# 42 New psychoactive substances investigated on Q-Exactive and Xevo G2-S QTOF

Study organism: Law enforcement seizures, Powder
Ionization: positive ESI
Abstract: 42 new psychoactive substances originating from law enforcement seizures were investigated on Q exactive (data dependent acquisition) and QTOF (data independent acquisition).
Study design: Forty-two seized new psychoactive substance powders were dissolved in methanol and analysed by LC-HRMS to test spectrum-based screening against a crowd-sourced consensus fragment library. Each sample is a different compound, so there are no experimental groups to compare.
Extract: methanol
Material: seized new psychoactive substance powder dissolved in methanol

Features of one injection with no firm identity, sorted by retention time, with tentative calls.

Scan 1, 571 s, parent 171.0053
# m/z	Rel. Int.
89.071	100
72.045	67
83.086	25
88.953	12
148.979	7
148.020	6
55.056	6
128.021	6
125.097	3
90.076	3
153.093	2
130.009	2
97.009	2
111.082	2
No annotation.

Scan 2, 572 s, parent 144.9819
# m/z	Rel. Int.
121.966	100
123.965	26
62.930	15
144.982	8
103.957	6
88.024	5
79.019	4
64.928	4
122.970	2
Reads as inorganic or metal-containing ion. Confidence 0.80.

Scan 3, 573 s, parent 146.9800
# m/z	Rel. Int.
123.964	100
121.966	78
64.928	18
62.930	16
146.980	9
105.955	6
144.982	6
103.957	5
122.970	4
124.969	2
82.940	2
Reads as inorganic or metal-containing ion. Confidence 0.80.

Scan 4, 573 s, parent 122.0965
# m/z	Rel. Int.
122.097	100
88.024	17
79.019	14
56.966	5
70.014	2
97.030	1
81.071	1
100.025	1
Tentative composition C8H12N+. A better scan would help confirm this.

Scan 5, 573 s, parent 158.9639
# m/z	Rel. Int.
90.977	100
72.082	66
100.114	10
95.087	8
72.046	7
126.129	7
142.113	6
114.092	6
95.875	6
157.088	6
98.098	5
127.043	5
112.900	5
No annotation.

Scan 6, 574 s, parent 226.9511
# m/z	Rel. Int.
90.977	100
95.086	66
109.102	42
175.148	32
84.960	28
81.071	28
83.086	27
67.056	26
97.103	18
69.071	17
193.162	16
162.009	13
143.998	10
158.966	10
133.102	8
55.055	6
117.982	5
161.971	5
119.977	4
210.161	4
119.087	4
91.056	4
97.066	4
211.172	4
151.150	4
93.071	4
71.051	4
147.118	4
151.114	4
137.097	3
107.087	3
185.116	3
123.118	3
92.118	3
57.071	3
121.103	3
Likely salt cluster ion: C3HO4F3Na3+. Confidence 0.95.

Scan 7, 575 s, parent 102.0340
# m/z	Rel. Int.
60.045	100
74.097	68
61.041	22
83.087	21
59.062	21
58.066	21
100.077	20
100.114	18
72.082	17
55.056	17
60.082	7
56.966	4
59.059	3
No annotation.

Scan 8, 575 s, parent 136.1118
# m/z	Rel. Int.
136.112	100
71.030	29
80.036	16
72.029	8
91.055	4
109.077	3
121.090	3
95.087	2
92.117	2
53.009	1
The ion is C9H14N+.

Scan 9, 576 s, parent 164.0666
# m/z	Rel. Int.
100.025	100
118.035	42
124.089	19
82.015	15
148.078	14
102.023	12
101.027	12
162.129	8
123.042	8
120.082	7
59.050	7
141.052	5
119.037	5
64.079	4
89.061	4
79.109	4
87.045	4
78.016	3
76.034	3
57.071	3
Likely magnesium adduct ion: MgC6H10N3O+. A better scan would help confirm this. Confidence 0.85.

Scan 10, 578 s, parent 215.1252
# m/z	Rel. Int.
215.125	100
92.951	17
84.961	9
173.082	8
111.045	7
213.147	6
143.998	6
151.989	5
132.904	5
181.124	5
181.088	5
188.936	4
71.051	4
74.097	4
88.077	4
Unassigned.

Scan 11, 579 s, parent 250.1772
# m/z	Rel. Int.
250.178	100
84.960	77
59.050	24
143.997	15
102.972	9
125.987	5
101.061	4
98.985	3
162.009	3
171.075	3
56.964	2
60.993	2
Tentative composition C13H25NNaO2+. Another ion of the same compound would help confirm this.

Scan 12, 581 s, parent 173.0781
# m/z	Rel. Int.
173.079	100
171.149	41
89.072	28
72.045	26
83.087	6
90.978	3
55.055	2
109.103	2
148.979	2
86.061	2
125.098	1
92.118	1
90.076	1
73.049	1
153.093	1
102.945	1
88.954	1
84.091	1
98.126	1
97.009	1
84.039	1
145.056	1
The ion is C6H14NaO4+. Another ion of the same compound would help confirm this.

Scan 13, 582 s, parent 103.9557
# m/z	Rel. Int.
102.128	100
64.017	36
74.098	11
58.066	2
Unknown.

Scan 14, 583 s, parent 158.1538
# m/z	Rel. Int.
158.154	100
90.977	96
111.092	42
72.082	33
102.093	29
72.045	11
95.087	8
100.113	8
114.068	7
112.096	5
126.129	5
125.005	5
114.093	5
Likely formula C9H19NO ([M+H]+, ion C9H20NO+).

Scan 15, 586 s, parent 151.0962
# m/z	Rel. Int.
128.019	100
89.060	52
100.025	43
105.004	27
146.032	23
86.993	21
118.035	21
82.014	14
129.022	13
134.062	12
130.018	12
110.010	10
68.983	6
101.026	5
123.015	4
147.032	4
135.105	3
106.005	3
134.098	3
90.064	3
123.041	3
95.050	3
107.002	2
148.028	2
The ion is C6H15O4+. Much of the strong signal is not assigned to this ion.

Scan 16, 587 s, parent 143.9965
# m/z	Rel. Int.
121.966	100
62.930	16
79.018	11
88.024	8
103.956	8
Reads as inorganic or metal-containing ion. Confidence 0.80.
